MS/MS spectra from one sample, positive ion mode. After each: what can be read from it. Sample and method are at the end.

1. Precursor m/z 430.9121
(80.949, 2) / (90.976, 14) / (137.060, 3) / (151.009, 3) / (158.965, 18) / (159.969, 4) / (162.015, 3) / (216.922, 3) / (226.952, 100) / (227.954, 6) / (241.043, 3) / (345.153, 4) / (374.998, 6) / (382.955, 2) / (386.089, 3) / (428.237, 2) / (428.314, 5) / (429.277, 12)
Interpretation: Reads as inorganic or metal-containing ion. Confidence 0.80. Observed at 10.4 min.

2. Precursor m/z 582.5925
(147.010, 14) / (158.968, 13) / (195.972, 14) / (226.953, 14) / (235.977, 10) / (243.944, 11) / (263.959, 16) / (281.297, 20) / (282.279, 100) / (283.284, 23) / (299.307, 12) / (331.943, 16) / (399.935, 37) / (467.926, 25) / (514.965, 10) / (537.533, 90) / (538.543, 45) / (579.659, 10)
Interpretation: [M+NH4]+ of C36H72N2O2; a weak lead is N-[2-(hexadecanoylamino)ethyl]octadecanamide, CCCCCCCCCCCCCCCCCC(=O)NCCNC(=O)CCCCCCCCCCCCCCC or something close to it. A better scan would help confirm this. Confidence 0.69. Observed at 10.4 min.
Annotated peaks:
281.297 = C18H37N2+
282.279 = C18H36NO+
299.307 = C18H39N2O+
537.533 = C34H69N2O2+ loss of C2H7N
Possible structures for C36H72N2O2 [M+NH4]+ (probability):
0.69 N-[2-(hexadecanoylamino)ethyl]octadecanamide, CCCCCCCCCCCCCCCCCC(=O)NCCNC(=O)CCCCCCCCCCCCCCC
0.31 none of these

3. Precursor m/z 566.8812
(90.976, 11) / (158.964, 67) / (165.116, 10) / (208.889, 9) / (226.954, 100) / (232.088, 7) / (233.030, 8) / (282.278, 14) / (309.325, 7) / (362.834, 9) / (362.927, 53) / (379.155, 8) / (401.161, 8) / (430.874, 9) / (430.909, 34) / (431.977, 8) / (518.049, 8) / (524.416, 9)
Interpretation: Reads as inorganic or metal-containing ion. A better scan would help confirm this. Confidence 0.72. Observed at 10.4 min.

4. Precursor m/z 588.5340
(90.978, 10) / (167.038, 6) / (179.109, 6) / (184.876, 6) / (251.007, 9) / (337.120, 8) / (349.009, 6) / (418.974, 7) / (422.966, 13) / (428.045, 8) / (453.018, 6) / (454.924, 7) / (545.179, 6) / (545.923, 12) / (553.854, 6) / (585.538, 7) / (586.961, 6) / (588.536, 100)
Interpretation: Ion formula probably C38H70NO3+. A better scan would help confirm this. Observed at 10.5 min.

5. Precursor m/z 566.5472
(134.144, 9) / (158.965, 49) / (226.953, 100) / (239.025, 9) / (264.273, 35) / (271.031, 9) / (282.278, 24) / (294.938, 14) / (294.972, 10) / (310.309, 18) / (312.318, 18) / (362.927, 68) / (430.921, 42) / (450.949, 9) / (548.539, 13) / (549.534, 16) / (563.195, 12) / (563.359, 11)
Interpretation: Ion formula C36H72NO3+; adduct and structure open. A better scan would help confirm this. Much of the strong signal is not assigned to this ion. Observed at 10.4 min.

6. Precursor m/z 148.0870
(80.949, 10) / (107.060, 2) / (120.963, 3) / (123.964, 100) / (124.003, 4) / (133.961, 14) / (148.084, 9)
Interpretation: Ion formula probably C8H10N3+. This spectrum alone may not be enough to confirm it. Much of the strong signal is not assigned to this ion. Observed at 10.4 min.

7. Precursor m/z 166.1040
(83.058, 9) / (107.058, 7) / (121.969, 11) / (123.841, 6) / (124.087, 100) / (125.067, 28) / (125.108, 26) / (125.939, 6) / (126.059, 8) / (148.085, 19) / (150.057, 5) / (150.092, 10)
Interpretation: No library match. Formula: undetermined. Observed at 10.4 min.

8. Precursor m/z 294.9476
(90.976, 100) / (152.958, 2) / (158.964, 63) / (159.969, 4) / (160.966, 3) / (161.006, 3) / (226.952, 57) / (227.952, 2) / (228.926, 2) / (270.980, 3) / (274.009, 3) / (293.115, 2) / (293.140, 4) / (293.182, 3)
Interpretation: Reads as inorganic or metal-containing ion. Confidence 0.80. Observed at 10.4 min.

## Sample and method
Organism or sample type: Homo sapiens
Acquired on: impact
Sample metadata: method: C18 reverse phase, ESI positive, Maxis Impact HD; clinical group: healthy; extract: ethanol-water (9:1); time: day 24; material: feces
Dataset: Malawi Legume Study
